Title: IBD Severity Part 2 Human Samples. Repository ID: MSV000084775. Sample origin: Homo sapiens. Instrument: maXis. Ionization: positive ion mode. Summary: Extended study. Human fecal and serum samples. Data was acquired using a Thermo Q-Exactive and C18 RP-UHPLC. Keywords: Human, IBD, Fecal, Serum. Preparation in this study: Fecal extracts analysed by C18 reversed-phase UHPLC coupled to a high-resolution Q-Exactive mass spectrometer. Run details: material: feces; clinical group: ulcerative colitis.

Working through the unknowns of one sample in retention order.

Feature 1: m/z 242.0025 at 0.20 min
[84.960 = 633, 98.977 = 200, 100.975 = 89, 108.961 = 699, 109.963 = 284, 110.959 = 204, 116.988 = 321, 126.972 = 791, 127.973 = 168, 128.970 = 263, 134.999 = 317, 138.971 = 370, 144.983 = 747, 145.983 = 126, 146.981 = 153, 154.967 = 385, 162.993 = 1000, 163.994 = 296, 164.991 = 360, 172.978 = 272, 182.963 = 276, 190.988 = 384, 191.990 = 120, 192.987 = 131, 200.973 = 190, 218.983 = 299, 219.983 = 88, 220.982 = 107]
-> Likely inorganic or metal-containing ion.

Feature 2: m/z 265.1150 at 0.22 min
[80.050 = 41 C5H6N+, 81.044 = 194 C4H5N2+, 98.974 = 55, 108.961 = 33, 113.029 = 53, 122.071 = 1000 C6H8N3+, 123.074 = 44, 126.037 = 46 C6H8NS+, 126.973 = 36, 144.047 = 318 C6H10NOS+, 145.050 = 32, 162.993 = 59, 182.963 = 30, 190.989 = 37, 218.982 = 32]
-> Best ion formula, uncertain: C12H17N4OS+. Class: Diazines. This scan alone may not settle the call.

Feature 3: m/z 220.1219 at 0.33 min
[119.035 = 296 C5H3N4+, 121.050 = 94 C5H5N4+, 136.062 = 114, 148.061 = 1000 C6H6N5+, 149.064 = 53, 160.062 = 80 C7H6N5+, 162.079 = 32, 220.118 = 86 C10H14N5O+ (precursor)]
-> Tentatively Zeatin, CC(=CCNc1nc[nH]c2ncnc1-2)CO (C10H13N5O, [M+H]+). Class: Imidazopyrimidines.
Structure candidates for C10H13N5O [M+H]+, most likely first: Zeatin, CC(=CCNc1nc[nH]c2ncnc1-2)CO 58%; 3-ethyl-1-(7H-purin-6-yl)azetidin-3-ol, CCC1(O)CN(c2ncnc3nc[nH]c23)C1 9%; other 33%

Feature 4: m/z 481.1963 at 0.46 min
[421.169 = 1000, 463.178 = 397 C18H32NaO12+]
-> C18H34NaO13+; most likely C18H34O13 as [M+Na]+. No structure assigned. This scan alone may not settle the call.

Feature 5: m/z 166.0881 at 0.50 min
[77.038 = 298 C6H5+, 79.054 = 77 C6H7+, 91.054 = 229 C7H7+, 93.069 = 46 C7H9+, 95.049 = 77 C6H7O+, 102.046 = 56, 103.054 = 1000 C8H7+, 104.057 = 80, 105.044 = 89, 118.065 = 44 C8H8N+, 120.080 = 372 C8H10N+, 121.083 = 33]
-> Tentatively Phenylalanine, NC(Cc1ccccc1)C(=O)O (C9H11NO2, [M+H]+).
Structure candidates for C9H11NO2 [M+H]+, most likely first: Phenylalanine, NC(Cc1ccccc1)C(=O)O 68%; other 32%

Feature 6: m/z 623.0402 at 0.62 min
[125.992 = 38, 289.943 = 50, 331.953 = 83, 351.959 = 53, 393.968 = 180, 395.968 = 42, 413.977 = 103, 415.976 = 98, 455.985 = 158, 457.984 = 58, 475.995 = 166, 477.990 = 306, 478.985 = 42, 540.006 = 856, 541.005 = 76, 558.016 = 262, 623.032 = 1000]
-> Likely inorganic or metal-containing ion. This scan alone may not settle the call.

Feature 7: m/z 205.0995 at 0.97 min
[74.024 = 34, 91.054 = 423 C7H7+, 92.057 = 36, 103.054 = 39, 115.054 = 811 C9H7+, 116.059 = 119, 117.057 = 516, 118.065 = 1000 C8H8N+, 119.069 = 76, 130.064 = 332 C9H8N+, 131.071 = 87, 132.080 = 245 C9H10N+, 140.048 = 42 C10H6N+, 142.064 = 309 C10H8N+, 143.072 = 639, 144.080 = 231 C10H10N+, 146.060 = 197 C9H8NO+, 159.091 = 57 C10H11N2+, 170.060 = 77 C11H8NO+]
-> C11H13N2O2+; most likely C11H12N2O2 as [M+H]+. No structure assigned. Class: Indoles and derivatives.
Structure candidates for C11H12N2O2 [M+H]+, most likely first: Tryptophan, NC(Cc1c[nH]c2ccccc12)C(=O)O 16%; other 84%

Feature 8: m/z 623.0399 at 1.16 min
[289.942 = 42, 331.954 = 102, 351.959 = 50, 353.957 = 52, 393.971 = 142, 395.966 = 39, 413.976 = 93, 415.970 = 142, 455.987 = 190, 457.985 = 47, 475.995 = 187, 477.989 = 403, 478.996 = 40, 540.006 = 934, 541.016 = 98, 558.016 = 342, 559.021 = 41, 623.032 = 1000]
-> Likely inorganic or metal-containing ion. This scan alone may not settle the call.
